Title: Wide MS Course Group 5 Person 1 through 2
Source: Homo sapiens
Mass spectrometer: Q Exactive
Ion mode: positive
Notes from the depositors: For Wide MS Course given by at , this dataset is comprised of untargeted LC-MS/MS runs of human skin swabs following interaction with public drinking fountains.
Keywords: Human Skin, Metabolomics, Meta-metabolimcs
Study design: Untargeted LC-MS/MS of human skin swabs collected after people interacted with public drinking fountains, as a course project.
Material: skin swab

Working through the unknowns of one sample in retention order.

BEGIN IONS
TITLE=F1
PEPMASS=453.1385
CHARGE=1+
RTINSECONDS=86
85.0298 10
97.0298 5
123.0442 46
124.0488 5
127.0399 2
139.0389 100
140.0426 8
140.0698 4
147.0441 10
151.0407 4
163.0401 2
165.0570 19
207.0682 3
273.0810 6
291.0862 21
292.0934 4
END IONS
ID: Neutral losses: C6H10O5 to 291.0862. Peaks explained: 291.0862 C15H15O6+, 273.0810 C8H17O10+, 147.0441 C9H7O2+, 139.0389 C7H7O3+, 123.0442 C7H7O2+. [M+H]+ of C21H24O11; a weak lead is Catechin 7-O-glucopyranoside, OCC1OC(Oc2cc(O)c3c(c2)OC(c2ccc(O)c(O)c2)C(O)C3)C(O)C(O)C1O or something close to it. Class: Flavonoids.
Ranked candidates for C21H24O11 [M+H]+: Catechin 7-O-glucopyranoside, OCC1OC(Oc2cc(O)c3c(c2)OC(c2ccc(O)c(O)c2)C(O)C3)C(O)C(O)C1O: 0.50; Catechin-5-O-glucoside, OCC1OC(Oc2cc(O)cc3c2CC(O)C(c2ccc(O)c(O)c2)O3)C(O)C(O)C1O: 0.17; Catechin 4'-O-glucopyranoside, OCC1OC(Oc2ccc(C3Oc4cc(O)cc(O)c4CC3O)cc2O)C(O)C(O)C1O: 0.07; Catechin 3'-glucoside, OCC1OC(Oc2cc(C3Oc4cc(O)cc(O)c4CC3O)ccc2O)C(O)C(O)C1O: 0.05; something else: 0.21

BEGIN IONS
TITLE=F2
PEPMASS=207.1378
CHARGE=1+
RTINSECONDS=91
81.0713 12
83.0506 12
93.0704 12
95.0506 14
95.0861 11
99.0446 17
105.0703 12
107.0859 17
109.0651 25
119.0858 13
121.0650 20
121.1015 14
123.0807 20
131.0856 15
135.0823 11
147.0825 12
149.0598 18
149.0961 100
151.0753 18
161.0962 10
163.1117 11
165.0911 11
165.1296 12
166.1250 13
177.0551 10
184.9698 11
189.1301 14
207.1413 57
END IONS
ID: Neutral losses: C3H6 to 165.0911, C2H6O to 161.0962, C4H8 to 151.0753. Tentative formulas, best first: C13H19O2+ (70% of fragment height). Under C13H19O2+: peaks explained: 151.0753 C9H11O2+, 149.0961 C10H13O+, 121.0650 C8H9O+, 109.0651 C7H9O+.

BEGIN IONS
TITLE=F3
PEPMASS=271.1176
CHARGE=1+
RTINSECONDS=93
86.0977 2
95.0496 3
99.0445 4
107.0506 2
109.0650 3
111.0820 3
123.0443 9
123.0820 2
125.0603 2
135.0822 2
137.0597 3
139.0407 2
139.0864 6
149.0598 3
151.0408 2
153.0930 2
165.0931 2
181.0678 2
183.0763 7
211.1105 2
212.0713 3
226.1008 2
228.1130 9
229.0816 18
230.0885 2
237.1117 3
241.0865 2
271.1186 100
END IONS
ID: Neutral losses: C6H10O4 to 125.0603, C6H10O5 to 109.0650. Tentative composition C13H19O6+. Possibly formed in the source.

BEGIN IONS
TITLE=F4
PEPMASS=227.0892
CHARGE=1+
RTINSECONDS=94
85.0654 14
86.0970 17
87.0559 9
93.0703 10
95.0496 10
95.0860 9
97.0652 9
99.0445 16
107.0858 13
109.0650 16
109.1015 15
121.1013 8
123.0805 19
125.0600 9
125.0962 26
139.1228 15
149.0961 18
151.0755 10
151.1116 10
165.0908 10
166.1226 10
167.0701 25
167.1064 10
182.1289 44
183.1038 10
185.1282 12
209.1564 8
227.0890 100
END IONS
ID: Fragments with one fitting formula: 125.0962 C8H13O+, 99.0445 C5H7O2+, 85.0654 C5H9O+.

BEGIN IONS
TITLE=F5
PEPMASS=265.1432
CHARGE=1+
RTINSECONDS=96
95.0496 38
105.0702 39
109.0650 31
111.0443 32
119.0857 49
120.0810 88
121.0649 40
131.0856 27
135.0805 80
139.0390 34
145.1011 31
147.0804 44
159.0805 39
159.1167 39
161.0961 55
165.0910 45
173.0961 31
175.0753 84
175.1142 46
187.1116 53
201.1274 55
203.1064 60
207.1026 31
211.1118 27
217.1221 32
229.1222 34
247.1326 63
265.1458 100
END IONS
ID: Neutral losses: H2O to 247.1326, 2 H2O to 229.1222, CH2O2 + H2O to 201.1274, C6H10O4 to 119.0857. Fragments with one fitting formula: 135.0805 C9H11O+, 120.0810 C8H10N+, 119.0857 C9H11+.

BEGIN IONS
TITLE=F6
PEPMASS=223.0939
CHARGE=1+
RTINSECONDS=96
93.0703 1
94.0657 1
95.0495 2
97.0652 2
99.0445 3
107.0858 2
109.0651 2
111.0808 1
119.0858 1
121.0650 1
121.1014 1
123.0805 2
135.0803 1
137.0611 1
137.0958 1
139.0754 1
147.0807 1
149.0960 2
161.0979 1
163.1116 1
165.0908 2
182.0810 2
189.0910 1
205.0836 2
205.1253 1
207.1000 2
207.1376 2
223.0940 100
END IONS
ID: Neutral losses: H2O to 205.0836. Main product ions: 165.0908 C10H13O2+, 149.0960 C10H13O+, 109.0651 C7H9O+, 107.0858 C8H11+, 99.0445 C5H7O2+, 95.0495 C6H7O+. Likely formula C10H16O4 ([M+Na]+, ion C10H16NaO4+).

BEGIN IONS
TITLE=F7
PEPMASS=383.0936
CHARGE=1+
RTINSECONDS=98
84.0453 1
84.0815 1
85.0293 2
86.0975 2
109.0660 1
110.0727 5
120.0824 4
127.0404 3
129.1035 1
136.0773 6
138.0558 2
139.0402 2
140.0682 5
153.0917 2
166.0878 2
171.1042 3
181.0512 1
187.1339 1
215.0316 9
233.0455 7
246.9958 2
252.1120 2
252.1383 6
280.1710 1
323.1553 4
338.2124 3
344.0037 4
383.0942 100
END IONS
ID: Fragments with one fitting formula: 153.0917 C9H13O2+, 138.0558 C7H8NO2+, 85.0293 C4H5O2+.

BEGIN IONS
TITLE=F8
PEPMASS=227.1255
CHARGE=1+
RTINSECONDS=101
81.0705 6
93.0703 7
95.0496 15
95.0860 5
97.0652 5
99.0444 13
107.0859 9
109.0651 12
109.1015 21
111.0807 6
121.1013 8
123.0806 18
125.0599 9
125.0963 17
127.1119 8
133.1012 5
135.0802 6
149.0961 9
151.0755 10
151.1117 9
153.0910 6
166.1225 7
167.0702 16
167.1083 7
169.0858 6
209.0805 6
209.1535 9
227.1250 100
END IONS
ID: Fragments with one fitting formula: 127.1119 C8H15O+.

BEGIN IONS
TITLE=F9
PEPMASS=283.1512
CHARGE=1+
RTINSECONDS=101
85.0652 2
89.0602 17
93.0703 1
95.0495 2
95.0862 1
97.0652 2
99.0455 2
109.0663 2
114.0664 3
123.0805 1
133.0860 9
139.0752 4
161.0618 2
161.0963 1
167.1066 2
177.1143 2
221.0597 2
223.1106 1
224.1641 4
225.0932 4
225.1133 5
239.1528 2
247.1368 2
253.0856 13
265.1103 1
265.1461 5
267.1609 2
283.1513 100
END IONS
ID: Peaks explained: 167.1066 C10H15O2+, 139.0752 C8H11O2+, 133.0860 C6H13O3+, 97.0652 C6H9O+, 89.0602 C4H9O2+, 85.0652 C5H9O+. Tentative composition C13H24NaO5+.

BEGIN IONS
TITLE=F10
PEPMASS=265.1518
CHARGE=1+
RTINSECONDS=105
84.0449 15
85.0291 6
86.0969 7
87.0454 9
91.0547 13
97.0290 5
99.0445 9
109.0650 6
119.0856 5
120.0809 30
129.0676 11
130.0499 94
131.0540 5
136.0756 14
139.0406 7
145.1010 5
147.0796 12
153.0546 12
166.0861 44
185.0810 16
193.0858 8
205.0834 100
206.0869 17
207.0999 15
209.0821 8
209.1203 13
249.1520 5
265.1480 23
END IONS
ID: Fragments with one fitting formula: 130.0499 C5H8NO3+, 99.0445 C5H7O2+, 84.0449 C4H6NO+.

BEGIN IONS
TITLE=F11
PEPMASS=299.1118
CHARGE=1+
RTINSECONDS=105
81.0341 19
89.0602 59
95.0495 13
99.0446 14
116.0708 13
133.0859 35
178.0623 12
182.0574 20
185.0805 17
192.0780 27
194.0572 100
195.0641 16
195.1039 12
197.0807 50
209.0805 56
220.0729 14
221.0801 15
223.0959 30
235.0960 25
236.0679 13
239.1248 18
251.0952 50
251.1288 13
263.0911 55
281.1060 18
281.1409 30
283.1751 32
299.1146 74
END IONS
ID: Neutral losses: 2 H2O to 263.0911, CH2O2 + H2O to 235.0960. Fragments with one fitting formula: 99.0446 C5H7O2+, 89.0602 C4H9O2+, 81.0341 C5H5O+.

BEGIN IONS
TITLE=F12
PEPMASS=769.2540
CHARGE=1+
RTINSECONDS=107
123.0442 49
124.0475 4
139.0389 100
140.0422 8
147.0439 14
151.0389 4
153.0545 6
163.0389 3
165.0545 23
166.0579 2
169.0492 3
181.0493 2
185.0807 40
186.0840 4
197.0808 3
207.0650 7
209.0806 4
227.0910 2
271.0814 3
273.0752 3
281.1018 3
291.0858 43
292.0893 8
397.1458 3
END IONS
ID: Assigned ions: 291.0858 C15H15O6+, 185.0807 C9H13O4+, 165.0545 C9H9O3+, 147.0439 C9H7O2+, 139.0389 C7H7O3+, 123.0442 C7H7O2+. Tentative composition C35H45O19+.

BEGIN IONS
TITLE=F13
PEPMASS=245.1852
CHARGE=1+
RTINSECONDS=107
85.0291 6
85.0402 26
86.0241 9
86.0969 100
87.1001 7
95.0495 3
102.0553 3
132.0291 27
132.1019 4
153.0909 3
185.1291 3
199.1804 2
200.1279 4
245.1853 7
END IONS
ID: Fragment formulas: 86.0969 C5H12N+, 86.0241 C3H4NO2+, 85.0402 C3H5N2O+. [M+H]+ of C12H24N2O3; a weak lead is Leucylleucine, CC(C)CC(N)C(=O)NC(CC(C)C)C(=O)O or something close to it. Class: Carboxylic acids and derivatives.
Ranked candidates for C12H24N2O3 [M+H]+: Leucylleucine, CC(C)CC(N)C(=O)NC(CC(C)C)C(=O)O: 0.53; H-Leu-Ile-OH, CCC(C)C(NC(=O)C(N)CC(C)C)C(=O)O: 0.05; H-Ile-Leu-OH, CCC(C)C(N)C(=O)NC(CC(C)C)C(=O)O: 0.04; Isoleucylisoleucine, CCC(C)C(N)C(=O)NC(C(=O)O)C(C)CC: 0.03; something else: 0.35

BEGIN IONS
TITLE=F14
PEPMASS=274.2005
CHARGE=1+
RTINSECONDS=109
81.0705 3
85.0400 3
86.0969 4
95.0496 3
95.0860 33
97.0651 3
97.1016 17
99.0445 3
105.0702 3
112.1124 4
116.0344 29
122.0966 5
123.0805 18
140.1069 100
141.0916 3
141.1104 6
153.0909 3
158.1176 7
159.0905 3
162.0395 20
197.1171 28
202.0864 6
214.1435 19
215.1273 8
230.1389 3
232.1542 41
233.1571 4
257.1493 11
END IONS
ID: Neutral losses: C3H6 to 232.1542. Tentative composition C14H28NO4+. A better scan would help confirm this.

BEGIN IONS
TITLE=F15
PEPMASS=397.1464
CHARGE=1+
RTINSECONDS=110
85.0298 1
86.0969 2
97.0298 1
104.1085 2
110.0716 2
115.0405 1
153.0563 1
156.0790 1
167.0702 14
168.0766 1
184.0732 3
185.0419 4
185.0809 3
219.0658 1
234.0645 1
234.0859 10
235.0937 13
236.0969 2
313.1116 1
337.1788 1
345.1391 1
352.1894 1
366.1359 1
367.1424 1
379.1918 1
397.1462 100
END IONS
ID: Neutral losses: C6H10O5 to 235.0937. Fragments with one fitting formula: 168.0766 C7H10N3O2+, 86.0969 C5H12N+.
